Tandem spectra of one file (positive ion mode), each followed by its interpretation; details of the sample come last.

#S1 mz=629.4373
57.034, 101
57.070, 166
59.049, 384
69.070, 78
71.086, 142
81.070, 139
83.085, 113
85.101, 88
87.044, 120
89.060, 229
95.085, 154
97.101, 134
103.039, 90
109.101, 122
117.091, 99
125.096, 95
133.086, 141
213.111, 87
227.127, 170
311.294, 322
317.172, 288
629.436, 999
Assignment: Tentative composition C33H61N2O9+. This ion alone may not settle the call. Eluted at 8.6 min.

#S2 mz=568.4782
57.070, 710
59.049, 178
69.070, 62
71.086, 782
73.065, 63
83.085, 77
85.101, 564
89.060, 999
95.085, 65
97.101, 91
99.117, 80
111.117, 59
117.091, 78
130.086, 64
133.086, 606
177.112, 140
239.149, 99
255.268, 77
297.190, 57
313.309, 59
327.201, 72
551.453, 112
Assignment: Main product ions: 85.101 C6H13+, 71.086 C5H11+, 57.070 C4H9+. [M+NH4]+ of C30H62O8; a weak lead is CCCCCCCCCCCCCCCCOCCOCCOCCOCCOCCOCCOCCO or something close to it. Likely class: Organooxygen compounds. Eluted at 8.7 min.
Chance of each structure for C30H62O8 [M+NH4]+: CCCCCCCCCCCCCCCCOCCOCCOCCOCCOCCOCCOCCO: 0.64 | none of these: 0.36

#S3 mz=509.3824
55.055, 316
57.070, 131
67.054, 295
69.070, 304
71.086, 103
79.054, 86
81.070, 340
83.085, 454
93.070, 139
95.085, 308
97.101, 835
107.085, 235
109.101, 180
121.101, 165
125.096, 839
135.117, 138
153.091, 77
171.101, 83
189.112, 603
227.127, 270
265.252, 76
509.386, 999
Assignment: Fragment formulas: 189.112 C9H17O4+, 125.096 C8H13O+, 97.101 C7H13+, 83.085 C6H11+. Tentative composition C30H53O6+. Eluted at 8.7 min.

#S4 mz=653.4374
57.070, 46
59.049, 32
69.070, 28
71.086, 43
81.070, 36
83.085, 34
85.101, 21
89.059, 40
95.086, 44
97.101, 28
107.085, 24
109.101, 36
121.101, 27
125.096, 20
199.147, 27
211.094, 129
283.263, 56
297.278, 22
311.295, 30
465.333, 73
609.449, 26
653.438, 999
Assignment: Likely formula C38H62O7 ([M+Na]+, ion C38H62NaO7+). This ion alone may not settle the call. Eluted at 8.7 min.

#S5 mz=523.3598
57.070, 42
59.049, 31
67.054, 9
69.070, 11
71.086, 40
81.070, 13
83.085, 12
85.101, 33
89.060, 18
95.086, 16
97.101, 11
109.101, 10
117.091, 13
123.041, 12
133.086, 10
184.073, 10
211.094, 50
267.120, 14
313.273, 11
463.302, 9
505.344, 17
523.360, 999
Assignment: Fragments: 211.094 C9H16NaO4+, 95.086 C7H11+, 85.101 C6H13+, 71.086 C5H11+, 59.049 C3H7O+, 57.070 C4H9+. Tentative composition C28H52NaO7+. Eluted at 8.7 min.

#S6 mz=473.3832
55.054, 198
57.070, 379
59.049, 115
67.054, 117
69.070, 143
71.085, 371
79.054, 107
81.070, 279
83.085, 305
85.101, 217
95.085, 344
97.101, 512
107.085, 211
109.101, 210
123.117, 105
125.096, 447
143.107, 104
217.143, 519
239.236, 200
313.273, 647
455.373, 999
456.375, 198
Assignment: Assigned ions: 455.373 C27H51O5+, 313.273 C19H37O3+, 217.143 C11H21O4+, 97.101 C7H13+. Tentative composition C27H53O6+. Eluted at 8.7 min.

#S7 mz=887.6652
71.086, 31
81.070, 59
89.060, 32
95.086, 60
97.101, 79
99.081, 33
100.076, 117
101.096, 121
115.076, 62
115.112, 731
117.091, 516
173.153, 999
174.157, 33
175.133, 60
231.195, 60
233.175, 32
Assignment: Tentative composition C46H95O15+. This ion alone may not settle the call. Eluted at 8.6 min.

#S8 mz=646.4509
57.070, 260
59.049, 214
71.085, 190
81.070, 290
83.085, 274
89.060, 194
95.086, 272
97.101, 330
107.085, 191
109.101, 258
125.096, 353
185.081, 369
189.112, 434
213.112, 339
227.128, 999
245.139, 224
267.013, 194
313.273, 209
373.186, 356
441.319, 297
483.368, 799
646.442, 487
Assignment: Tentative composition C34H64NO10+. Eluted at 8.7 min.

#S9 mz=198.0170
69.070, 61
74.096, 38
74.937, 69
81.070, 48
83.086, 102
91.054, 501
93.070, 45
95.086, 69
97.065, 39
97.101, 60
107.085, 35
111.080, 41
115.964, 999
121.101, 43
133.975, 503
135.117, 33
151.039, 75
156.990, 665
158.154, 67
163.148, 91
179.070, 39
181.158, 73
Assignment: Not annotated. Eluted at 8.6 min.

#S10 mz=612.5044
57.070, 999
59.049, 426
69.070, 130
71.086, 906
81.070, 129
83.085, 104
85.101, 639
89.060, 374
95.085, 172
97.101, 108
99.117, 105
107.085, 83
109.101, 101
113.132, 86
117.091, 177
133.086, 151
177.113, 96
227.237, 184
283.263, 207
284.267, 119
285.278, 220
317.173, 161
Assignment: [M+NH4]+ of C32H66O9; a weak lead is CCCCCCCCCCCCOCC(C)OCC(C)OCC(C)OCC(C)OCCOCCOCCOCCO or something close to it. Likely class: Organooxygen compounds. Eluted at 8.6 min.
Chance of each structure for C32H66O9 [M+NH4]+: CCCCCCCCCCCCOCC(C)OCC(C)OCC(C)OCC(C)OCCOCCOCCOCCO: 0.56 | none of these: 0.44

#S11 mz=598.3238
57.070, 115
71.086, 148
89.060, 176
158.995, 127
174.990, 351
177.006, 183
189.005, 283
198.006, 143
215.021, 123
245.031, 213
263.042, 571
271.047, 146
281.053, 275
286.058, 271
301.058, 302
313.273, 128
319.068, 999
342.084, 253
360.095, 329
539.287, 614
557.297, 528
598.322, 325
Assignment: Fragments with one fitting formula: 89.060 C4H9O2+, 71.086 C5H11+, 57.070 C4H9+. Possible markers: 89.060 (polyethylene glycol unit). Eluted at 8.6 min.

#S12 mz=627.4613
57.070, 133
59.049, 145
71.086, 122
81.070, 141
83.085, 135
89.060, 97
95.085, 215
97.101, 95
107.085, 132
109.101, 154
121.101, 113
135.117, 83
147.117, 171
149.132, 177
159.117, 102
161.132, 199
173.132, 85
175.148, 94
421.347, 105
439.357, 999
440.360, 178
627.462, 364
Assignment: Likely formula C39H62O6 ([M+H]+, ion C39H63O6+). A better scan would help confirm this. Eluted at 8.7 min.
Chance of each structure for C39H62O6 [M+H]+: C=C(C)C1CCC2(C(=O)OCC)CCC3(C)C(CCC4C5(C)CCC(OC(=O)CC(C)(C)CC(=O)O)C(C)(C)C5CCC43C)C12: 0.06 | C=C(C)C1CCC2(C(=O)OCCC)CCC3(C)C(CCC4C5(C)CCC(OC(=O)CC(C)(C)C(=O)O)C(C)(C)C5CCC43C)C12: 0.05 | CC1(C)CCC2(C(=O)O)CCC3(C)C(=CCC4C5(C)CCC(OC(=O)CCCCCCCC(=O)O)C(C)(C)C5CCC43C)C2C1 (in silico): 0.03 | none of these: 0.86

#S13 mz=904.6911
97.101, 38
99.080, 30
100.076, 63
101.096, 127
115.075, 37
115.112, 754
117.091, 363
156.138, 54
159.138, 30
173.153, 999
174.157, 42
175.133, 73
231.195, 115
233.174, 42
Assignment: Fragments: 173.153 C10H21O2+, 117.091 C6H13O2+, 115.112 C7H15O+, 101.096 C6H13O+. Tentative composition C46H98NO15+. Likely class: Organooxygen compounds. Eluted at 8.6 min.
Chance of each structure for C46H94O15 [M+NH4]+: CCCCOCC(C)OCC(C)OCC(C)OCC(C)OCC(C)OCC(C)OCC(C)OCC(C)OCC(C)OCC(C)OCC(C)OCC(C)OCC(C)OCC(C)O: 0.43 | CCCCOC(C)COC(C)COC(C)COC(C)COC(C)COC(C)COC(C)COC(C)COC(C)COC(C)COC(C)COC(C)COC(C)COC(C)CO: 0.09 | none of these: 0.48

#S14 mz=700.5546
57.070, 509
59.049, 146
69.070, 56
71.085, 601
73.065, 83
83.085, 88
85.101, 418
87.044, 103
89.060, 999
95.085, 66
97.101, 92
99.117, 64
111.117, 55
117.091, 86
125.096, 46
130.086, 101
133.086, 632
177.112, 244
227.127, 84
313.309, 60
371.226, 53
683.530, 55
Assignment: Assigned ions: 133.086 C6H13O3+, 89.060 C4H9O2+, 71.085 C5H11+, 57.070 C4H9+. [M+NH4]+ of C36H74O11; a weak lead is CCCCCCCCCCCCCCCCOCCOCCOCCOCCOCCOCCOCCOCCOCCOCCO or something close to it. Likely class: Organooxygen compounds. Eluted at 8.6 min.
Chance of each structure for C36H74O11 [M+NH4]+: CCCCCCCCCCCCCCCCOCCOCCOCCOCCOCCOCCOCCOCCOCCOCCO: 0.40 | none of these: 0.60

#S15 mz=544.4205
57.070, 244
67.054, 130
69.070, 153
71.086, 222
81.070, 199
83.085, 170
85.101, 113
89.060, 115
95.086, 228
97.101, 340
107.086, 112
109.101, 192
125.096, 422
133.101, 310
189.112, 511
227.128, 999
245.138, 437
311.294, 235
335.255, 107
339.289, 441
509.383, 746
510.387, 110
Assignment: Assigned ions: 509.383 C30H53O6+, 339.289 C21H39O3+, 227.128 C12H19O4+, 189.112 C9H17O4+. Tentative composition C30H58NO7+. Eluted at 8.7 min.

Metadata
Source given for the study: built environment
Acquired on: Q Exactive
Study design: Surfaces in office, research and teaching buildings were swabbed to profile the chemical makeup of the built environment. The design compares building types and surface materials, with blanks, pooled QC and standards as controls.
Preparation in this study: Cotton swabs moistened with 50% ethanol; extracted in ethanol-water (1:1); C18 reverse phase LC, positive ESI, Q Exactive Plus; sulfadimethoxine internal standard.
Surface location: floor_addIfOfficeOrLab
Material: cloth surface swab
Method: C18 positive ESI Q Exactive Plus
Setting: office building
Extract: 50% ethanol
Title: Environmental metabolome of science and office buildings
